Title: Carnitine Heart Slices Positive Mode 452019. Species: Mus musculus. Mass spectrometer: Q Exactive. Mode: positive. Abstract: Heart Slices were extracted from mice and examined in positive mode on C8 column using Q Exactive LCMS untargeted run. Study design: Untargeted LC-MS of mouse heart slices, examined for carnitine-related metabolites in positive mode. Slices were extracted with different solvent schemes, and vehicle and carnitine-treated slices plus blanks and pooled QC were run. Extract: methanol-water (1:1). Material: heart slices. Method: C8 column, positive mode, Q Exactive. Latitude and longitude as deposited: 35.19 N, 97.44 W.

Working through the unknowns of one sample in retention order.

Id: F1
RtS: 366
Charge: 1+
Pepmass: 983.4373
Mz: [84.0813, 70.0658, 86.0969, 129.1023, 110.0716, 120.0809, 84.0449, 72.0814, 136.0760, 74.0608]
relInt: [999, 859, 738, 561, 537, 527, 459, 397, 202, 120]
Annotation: Fragments with one fitting formula: 136.0760 C8H10NO+, 120.0809 C8H10N+, 110.0716 C5H8N3+, 86.0969 C5H12N+, 84.0813 C5H10N+, 84.0449 C4H6NO+, 74.0608 C3H8NO+, 72.0814 C4H10N+, 70.0658 C4H8N+.

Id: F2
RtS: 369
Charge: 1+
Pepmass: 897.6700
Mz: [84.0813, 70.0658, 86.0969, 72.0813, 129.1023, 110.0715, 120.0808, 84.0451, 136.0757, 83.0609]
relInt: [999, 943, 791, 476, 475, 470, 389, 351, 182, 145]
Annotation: Fragments with one fitting formula: 120.0808 C8H10N+, 110.0715 C5H8N3+, 86.0969 C5H12N+, 84.0813 C5H10N+, 84.0451 C4H6NO+, 83.0609 C4H7N2+, 72.0813 C4H10N+, 70.0658 C4H8N+.

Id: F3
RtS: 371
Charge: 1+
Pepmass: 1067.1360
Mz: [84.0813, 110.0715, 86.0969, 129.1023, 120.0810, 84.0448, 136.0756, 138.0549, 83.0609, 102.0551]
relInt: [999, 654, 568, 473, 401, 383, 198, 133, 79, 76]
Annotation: Fragments with one fitting formula: 120.0810 C8H10N+, 110.0715 C5H8N3+, 102.0551 C4H8NO2+, 86.0969 C5H12N+, 84.0813 C5H10N+, 84.0448 C4H6NO+, 83.0609 C4H7N2+.
